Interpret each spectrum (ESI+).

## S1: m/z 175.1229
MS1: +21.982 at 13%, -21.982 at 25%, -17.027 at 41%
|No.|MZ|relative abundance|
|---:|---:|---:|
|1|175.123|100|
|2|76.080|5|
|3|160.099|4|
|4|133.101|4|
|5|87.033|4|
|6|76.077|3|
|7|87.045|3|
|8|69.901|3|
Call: Tentative composition C11H15N2+. A better scan would help confirm this. Elutes at 464 s. Collision energy 35.

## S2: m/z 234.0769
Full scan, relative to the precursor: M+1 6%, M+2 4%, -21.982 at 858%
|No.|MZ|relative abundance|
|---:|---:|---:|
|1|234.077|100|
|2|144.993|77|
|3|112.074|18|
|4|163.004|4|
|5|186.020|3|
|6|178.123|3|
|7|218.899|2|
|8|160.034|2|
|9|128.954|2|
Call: [M+Na]+ of C7H17NO4S; best candidate, uncertain: C[N+](C)(CCO)CCCS(=O)(=O)[O-]. Class: Organic sulfonic acids and derivatives. Elutes at 485 s. Collision energy 35.
Peak assignments: 112.074 = C4H11NNaO+ | 144.993 = C3H6NaO3S+ (loss of C4H11NO) | 163.004 = C3H8NaO4S+ (loss of C4H9N) | 234.077 = C7H17NNaO4S+ precursor
Candidates for C7H17NO4S [M+Na]+, with the chance of each: 54% C[N+](C)(CCO)CCCS(=O)(=O)[O-] | 46% other

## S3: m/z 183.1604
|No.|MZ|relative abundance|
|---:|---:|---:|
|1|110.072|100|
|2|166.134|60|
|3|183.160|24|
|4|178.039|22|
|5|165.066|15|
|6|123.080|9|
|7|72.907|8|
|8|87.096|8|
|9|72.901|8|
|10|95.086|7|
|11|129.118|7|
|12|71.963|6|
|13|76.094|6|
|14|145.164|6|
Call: Tentative composition C9H19N4+. The call may need more than this one scan. Elutes at 487 s. Collision energy 35.
Peak assignments: 95.086 = C7H11+ (loss of C2H8N4) | 110.072 = C5H8N3+ (loss of C4H11N) | 166.134 = C9H16N3+ (loss of NH3) | 183.160 = C9H19N4+ precursor

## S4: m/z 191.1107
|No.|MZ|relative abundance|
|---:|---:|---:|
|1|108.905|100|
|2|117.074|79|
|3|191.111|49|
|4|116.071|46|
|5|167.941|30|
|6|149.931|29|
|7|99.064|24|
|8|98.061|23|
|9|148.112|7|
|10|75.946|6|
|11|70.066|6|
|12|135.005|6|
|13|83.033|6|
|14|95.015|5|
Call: Composition C8H16NO4+; not identified further. What was isolated is the M+1 isotope of that ion. The spectrum may be mixed. Elutes at 490 s. Collision energy 35.

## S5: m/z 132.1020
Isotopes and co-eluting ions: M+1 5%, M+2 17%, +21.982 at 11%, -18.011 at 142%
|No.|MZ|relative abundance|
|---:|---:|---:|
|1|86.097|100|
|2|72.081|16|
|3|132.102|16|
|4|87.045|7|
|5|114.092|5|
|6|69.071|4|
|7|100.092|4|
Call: Tentatively Leucine, CC(C)CC(N)C(=O)O or a related isomer (C6H13NO2, [M+H]+). Class: Carboxylic acids and derivatives. Elutes at 500 s. Collision energy 35.
Peak assignments: 69.071 = C5H9+ (loss of CH5NO2) | 72.081 = C4H10N+ (loss of C2H4O2) | 86.097 = C5H12N+ (loss of CH2O2) | 87.045 = C4H7O2+ (loss of C2H7N) | 114.092 = C6H12NO+ (loss of H2O) | 132.102 = C6H14NO2+ precursor
Candidates for C6H13NO2 [M+H]+, with the chance of each: 54% Leucine, CC(C)CC(N)C(=O)O | 9% Isoleucine, CCC(C)C(N)C(=O)O | 37% other

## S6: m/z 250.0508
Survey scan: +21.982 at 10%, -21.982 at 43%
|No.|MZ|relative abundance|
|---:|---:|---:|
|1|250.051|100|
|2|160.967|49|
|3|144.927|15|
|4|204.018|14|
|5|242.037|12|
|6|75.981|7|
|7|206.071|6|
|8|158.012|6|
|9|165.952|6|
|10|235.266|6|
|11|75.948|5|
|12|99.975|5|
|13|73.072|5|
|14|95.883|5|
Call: Composition C7H17KNO4S+; not identified further. Another ion of the same compound would help confirm this. Elutes at 501 s. Collision energy 35.

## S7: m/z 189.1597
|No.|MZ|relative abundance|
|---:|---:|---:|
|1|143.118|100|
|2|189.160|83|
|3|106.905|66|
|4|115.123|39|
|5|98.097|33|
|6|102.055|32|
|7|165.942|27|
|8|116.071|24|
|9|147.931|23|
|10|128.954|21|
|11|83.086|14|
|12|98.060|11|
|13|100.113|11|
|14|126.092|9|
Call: Tentative composition C9H21N2O2+. The spectrum may be mixed. Elutes at 503 s. Collision energy 35.
Peak assignments: 83.086 = C6H11+ | 98.060 = C5H8NO+ (loss of C4H13NO) | 98.097 = C6H12N+ (loss of C3H9NO2) | 100.113 = C6H14N+ (loss of C3H7NO2) | 102.055 = C4H8NO2+ (loss of C5H13N) | 115.123 = C6H15N2+ (loss of C3H6O2) | 116.071 = C5H10NO2+ (loss of C4H11N) | 126.092 = C7H12NO+ (loss of C2H9NO) | 143.118 = C7H15N2O+ (loss of C2H6O) | 189.160 = C9H21N2O2+ precursor

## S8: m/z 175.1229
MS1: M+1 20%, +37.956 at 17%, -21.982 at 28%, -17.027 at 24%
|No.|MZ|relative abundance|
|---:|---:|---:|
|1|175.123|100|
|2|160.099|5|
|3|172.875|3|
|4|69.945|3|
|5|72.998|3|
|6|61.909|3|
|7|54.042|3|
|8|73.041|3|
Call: Tentative composition C11H15N2+. Elutes at 506 s. Collision energy 35.

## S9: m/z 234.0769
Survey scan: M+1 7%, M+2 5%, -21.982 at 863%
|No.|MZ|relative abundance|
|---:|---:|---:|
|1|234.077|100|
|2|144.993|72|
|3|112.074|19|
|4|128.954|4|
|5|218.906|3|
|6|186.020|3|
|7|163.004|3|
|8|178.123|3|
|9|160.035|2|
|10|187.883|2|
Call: [M+Na]+ of C7H17NO4S; best candidate, uncertain: C[N+](C)(CCO)CCCS(=O)(=O)[O-]. Class: Organic sulfonic acids and derivatives. Elutes at 520 s. Collision energy 35.
Peak assignments: 112.074 = C4H11NNaO+ | 144.993 = C3H6NaO3S+ (loss of C4H11NO) | 234.077 = C7H17NNaO4S+ precursor
Candidates for C7H17NO4S [M+Na]+, with the chance of each: 54% C[N+](C)(CCO)CCCS(=O)(=O)[O-] | 46% other

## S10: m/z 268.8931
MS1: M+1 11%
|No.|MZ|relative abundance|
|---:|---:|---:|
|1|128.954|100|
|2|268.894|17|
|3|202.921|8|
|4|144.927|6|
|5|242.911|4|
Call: Reads as inorganic or metal-containing ion. Elutes at 526 s. Collision energy 35.

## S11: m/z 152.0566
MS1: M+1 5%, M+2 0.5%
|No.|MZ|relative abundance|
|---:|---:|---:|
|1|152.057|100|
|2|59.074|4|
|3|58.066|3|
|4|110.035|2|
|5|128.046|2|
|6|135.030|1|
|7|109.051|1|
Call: Losses from the precursor: NH3 to 135.030, HNCO to 109.051. By mass alone: 135.030 C5H3N4O+, 110.035 C4H4N3O+, 109.051 C4H5N4+. Formula: undetermined. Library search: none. Elutes at 534 s. Collision energy 35.

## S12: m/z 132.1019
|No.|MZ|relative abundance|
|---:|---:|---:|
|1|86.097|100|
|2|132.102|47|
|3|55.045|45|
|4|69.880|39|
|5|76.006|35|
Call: Ion C6H14NO2+, likely [M+H]+ of C6H13NO2; structure open. The spectrum may be mixed. Elutes at 552 s. Collision energy 35.

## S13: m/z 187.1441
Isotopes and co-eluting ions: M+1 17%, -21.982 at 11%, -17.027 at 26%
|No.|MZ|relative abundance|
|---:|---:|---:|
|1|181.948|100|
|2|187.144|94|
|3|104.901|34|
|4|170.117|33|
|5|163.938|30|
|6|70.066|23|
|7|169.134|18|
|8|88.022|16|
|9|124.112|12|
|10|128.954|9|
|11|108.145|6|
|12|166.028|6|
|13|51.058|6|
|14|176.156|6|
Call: Tentative composition C9H19N2O2+. Elutes at 567 s. Collision energy 35.

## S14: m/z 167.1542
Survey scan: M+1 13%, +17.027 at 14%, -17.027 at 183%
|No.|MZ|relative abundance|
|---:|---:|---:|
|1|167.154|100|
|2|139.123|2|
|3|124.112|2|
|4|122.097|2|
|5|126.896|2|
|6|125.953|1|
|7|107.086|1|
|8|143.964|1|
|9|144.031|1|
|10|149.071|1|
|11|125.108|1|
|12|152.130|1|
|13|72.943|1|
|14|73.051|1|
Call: Tentative composition C10H19N2+. Elutes at 569 s. Collision energy 35.

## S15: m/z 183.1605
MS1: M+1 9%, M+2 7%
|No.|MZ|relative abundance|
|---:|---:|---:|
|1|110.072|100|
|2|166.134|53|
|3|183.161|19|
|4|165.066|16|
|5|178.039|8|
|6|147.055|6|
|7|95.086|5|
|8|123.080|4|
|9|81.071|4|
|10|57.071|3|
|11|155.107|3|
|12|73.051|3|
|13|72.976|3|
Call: Ion C9H19N4+, likely [M+H]+ of C9H18N4; structure open. Elutes at 571 s. Collision energy 35.
Peak assignments: 95.086 = C7H11+ (loss of C2H8N4) | 110.072 = C5H8N3+ (loss of C4H11N) | 166.134 = C9H16N3+ (loss of NH3) | 183.161 = C9H19N4+ precursor

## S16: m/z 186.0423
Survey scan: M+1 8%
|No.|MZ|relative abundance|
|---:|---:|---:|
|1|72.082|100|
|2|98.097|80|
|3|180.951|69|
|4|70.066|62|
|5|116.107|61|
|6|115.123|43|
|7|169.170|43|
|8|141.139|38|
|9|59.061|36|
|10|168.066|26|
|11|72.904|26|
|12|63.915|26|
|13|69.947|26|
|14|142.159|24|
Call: Formula: undetermined. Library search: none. Elutes at 574 s. Collision energy 35.

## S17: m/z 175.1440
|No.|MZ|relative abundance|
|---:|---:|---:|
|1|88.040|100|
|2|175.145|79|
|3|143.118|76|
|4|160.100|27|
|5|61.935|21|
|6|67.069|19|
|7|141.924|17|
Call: Ion C8H19N2O2+, likely [M+H]+ of C8H18N2O2; structure open. The spectrum may be mixed. Elutes at 575 s. Collision energy 35.
Peak assignments: 88.040 = C3H6NO2+ (loss of C5H13N) | 143.118 = C7H15N2O+ (loss of CH4O) | 175.145 = C8H19N2O2+ precursor

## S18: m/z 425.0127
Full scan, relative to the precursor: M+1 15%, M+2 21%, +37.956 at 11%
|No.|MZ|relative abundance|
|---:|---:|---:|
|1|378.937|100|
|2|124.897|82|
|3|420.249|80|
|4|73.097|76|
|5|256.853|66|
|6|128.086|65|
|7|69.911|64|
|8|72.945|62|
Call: Reads as inorganic or metal-containing ion. Elutes at 578 s. Collision energy 35.

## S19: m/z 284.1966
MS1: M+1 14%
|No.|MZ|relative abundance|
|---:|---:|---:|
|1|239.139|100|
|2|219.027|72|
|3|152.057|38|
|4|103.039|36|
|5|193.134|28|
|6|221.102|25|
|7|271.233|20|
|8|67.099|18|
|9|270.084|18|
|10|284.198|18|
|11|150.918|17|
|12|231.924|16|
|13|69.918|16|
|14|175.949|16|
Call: Tentative composition C14H26N3O3+. The call may need more than this one scan. Elutes at 585 s. Collision energy 35.

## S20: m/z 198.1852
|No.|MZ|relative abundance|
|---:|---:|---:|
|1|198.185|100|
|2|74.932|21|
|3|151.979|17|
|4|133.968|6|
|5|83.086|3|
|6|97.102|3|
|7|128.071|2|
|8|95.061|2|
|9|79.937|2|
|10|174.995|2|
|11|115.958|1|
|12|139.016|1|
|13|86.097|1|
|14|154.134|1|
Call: Tentative composition C12H24NO+. The spectrum may be mixed. Elutes at 586 s. Collision energy 35.

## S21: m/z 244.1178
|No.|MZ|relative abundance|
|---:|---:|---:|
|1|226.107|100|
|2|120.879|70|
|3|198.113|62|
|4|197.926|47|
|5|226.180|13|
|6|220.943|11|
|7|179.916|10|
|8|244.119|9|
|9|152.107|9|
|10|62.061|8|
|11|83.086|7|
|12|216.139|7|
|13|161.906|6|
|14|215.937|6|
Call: Tentative composition C11H18NO5+. The spectrum may be mixed. Elutes at 588 s. Collision energy 35.
Peak assignments: 62.061 = C2H8NO+ | 83.086 = C6H11+ | 152.107 = C9H14NO+ (loss of C2H4O4) | 198.113 = C10H16NO3+ (loss of CH2O2) | 226.107 = C11H16NO4+ (loss of H2O) | 244.119 = C11H18NO5+ precursor

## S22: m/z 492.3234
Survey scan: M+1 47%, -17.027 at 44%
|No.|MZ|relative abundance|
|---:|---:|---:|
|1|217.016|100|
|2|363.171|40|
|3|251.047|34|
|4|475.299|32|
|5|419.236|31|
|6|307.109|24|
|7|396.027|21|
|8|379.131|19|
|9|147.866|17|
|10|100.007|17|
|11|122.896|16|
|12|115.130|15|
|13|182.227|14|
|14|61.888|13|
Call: Tentative composition C28H47NO4P+. The call may need more than this one scan. Elutes at 590 s. Collision energy 35.

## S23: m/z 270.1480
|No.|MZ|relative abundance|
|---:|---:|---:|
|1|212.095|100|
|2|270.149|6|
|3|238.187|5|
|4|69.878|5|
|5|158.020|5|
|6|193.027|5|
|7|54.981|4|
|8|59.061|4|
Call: Formula candidates: C9H24N3O4S+ 0.12. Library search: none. Elutes at 605 s. Collision energy 35.

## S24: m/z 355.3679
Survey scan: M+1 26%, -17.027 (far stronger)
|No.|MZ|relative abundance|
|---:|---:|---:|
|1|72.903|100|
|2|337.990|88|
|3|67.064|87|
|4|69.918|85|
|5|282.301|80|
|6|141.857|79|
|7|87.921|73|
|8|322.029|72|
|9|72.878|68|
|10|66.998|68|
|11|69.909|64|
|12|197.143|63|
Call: Composition C22H47N2O+; not identified further. Another ion of the same compound would help confirm this. Some main peaks are unassigned, so the spectrum may be mixed. Elutes at 605 s. Collision energy 35.

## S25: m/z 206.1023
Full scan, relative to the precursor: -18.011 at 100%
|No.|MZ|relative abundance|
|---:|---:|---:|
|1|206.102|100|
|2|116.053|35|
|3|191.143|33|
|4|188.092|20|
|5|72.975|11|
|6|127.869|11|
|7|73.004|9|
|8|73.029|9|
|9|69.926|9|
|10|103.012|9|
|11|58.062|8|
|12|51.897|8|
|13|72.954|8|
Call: Composition C8H16NO5+; not identified further. A better scan would help confirm this. Elutes at 606 s. Collision energy 35.

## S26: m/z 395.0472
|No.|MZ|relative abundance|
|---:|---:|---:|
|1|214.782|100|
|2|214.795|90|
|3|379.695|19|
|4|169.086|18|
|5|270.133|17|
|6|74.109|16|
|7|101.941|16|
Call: Reads as inorganic or metal-containing ion. Elutes at 610 s. Collision energy 35.

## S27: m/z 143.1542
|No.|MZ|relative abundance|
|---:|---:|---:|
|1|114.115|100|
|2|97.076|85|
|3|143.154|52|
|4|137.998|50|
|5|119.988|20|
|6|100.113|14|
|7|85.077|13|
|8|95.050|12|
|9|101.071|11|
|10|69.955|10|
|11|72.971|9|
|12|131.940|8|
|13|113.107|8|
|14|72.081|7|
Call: Tentative composition C8H19N2+. The spectrum may be mixed. Elutes at 611 s. Collision energy 35.

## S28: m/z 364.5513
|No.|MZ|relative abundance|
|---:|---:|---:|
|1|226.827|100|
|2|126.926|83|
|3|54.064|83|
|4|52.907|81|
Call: Reads as inorganic or metal-containing ion. Elutes at 618 s. Collision energy 35.

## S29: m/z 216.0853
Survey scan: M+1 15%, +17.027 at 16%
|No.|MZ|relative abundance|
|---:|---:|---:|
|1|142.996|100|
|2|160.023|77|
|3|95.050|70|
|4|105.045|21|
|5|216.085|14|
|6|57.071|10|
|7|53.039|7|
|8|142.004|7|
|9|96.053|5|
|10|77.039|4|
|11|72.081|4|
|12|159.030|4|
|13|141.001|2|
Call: Losses from the precursor: C4H8 to 160.023. By mass alone: 105.045 C6H5N2+, 95.050 C6H7O+. Formula: undetermined. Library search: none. Elutes at 621 s. Collision energy 35.

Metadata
MS platform: Q Exactive
Run details: run type: blank; method: HILIC positive mode DDA
Study: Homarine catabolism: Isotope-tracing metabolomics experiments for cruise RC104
